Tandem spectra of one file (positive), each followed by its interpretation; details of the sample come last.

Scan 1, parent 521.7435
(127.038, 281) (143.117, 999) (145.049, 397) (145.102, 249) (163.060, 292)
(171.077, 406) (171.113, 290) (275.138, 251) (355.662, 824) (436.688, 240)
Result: Fragments with one fitting formula: 145.102 C11H13+. Formula: undetermined. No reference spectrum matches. tR 0.6 min.

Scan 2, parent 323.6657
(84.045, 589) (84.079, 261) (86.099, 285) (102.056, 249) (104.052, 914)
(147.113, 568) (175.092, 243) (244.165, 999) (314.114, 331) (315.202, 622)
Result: Fragments with one fitting formula: 102.056 C4H8NO2+, 84.079 C5H10N+, 84.045 C4H6NO+. Formula: undetermined. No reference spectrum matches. tR 0.7 min.

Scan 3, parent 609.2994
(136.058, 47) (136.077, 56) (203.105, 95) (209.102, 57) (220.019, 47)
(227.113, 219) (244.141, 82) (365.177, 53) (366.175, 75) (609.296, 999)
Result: Formula: undetermined. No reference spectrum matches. tR 0.7 min.

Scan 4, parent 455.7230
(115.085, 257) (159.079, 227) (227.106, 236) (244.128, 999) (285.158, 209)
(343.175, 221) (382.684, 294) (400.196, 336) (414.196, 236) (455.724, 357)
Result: Fragments with one fitting formula: 115.085 C5H11N2O+. Formula: undetermined. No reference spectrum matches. tR 0.7 min.

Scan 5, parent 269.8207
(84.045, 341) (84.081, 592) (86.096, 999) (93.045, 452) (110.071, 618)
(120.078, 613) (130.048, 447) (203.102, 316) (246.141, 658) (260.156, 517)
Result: Formula: undetermined. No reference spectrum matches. tR 0.7 min.

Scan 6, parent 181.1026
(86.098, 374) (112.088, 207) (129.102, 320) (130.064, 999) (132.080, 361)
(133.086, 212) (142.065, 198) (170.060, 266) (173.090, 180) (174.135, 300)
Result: Formula: undetermined. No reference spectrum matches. tR 0.8 min.

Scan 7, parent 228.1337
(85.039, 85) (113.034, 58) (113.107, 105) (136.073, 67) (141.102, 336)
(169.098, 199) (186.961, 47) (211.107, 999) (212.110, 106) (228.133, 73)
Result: C10H18N3O3+; most likely C10H17N3O3 as [M+H]+. No structure assigned. Class: Carboxylic acids and derivatives. Confidence 0.87. tR 0.8 min.
Peaks: 228.133 precursor; 211.107 C10H15N2O3+; 141.102 C7H13N2O+; 136.073 C3H10N3O3+; 113.107 C6H13N2+; 113.034 C4H5N2O2+; 85.039 C3H5N2O+
Ranked candidates for C10H17N3O3 [M+H]+: Cordycedipeptide A, CCC(C)C1NC(=O)C(CC(N)=O)NC1=O (0.39); CC(C)CC1NC(=O)C(CC(N)=O)NC1=O (0.20); none of these (0.41)

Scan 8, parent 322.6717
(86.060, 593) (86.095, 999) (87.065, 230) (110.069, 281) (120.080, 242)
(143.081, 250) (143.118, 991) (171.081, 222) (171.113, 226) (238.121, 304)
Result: Fragments with one fitting formula: 120.080 C8H10N+, 86.095 C5H12N+, 86.060 C4H8NO+. Formula: undetermined. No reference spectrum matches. tR 0.8 min.

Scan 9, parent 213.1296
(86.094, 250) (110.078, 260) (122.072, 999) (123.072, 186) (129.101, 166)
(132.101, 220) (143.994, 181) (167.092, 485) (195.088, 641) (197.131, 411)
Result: Formula: undetermined. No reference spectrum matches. tR 0.8 min.

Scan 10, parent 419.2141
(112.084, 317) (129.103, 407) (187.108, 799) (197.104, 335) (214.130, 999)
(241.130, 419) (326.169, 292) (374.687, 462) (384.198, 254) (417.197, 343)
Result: Fragments with one fitting formula: 129.103 C6H13N2O+. Formula: undetermined. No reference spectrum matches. tR 0.9 min.

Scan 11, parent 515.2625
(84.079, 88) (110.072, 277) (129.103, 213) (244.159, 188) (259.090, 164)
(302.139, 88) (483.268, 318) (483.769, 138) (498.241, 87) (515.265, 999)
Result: Fragments with one fitting formula: 129.103 C6H13N2O+. Formula: undetermined. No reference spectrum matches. tR 0.9 min.

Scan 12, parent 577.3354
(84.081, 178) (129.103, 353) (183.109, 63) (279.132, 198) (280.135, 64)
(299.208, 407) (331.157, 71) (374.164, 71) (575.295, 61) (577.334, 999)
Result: Fragments with one fitting formula: 129.103 C6H13N2O+, 84.081 C5H10N+. Formula: undetermined. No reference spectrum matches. tR 1.6 min.

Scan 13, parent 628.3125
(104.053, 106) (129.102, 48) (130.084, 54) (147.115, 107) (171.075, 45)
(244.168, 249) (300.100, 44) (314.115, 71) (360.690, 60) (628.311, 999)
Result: C27H46N7O8S+; most likely C27H45N7O8S as [M+H]+. No structure assigned. This scan alone may not settle the call. Confidence 0.77. tR 1.7 min.
Peaks: 628.311 precursor; 244.168 C16H22NO+; 171.075 C7H11N2O3+; 147.115 C11H15+; 129.102 C6H13N2O+; 104.053 C4H10NS+
Ranked candidates for C27H45N7O8S [M+H]+: CSCCC(NC(=O)C(C)NC(=O)C1CCC(=O)N1)C(=O)NC(C)C(=O)N1CCCC1C(=O)NC(CCCCN)C(=O)O (in silico) (0.14); none of these (0.86)

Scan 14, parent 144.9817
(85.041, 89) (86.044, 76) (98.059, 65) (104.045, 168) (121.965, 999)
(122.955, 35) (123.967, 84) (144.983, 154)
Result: Likely inorganic or metal-containing ion. This scan alone may not settle the call. Confidence 0.75. tR 7.3 min.

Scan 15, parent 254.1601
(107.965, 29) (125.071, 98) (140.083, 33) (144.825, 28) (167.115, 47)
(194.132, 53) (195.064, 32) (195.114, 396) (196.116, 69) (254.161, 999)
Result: Ion formula probably C10H24NO6+. This spectrum alone may not be enough to confirm it. tR 9.9 min.

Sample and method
Organism listed for the study: Homo sapiens
Mass spectrometer: maXis
Preparation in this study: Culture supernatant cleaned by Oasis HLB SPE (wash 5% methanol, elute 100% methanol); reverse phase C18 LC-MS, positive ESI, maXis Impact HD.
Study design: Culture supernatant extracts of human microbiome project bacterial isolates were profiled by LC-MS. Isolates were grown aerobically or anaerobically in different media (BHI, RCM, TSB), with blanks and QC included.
Run details: strain: Propionibacterium acnes HL036PA3; medium: brain heart infusion broth; method: C18 reverse phase, positive ESI, maXis Impact HD; extract: SPE, 100% methanol elution; material: culture supernatant; setting: anaerobic
Dataset: HMP cultures full set
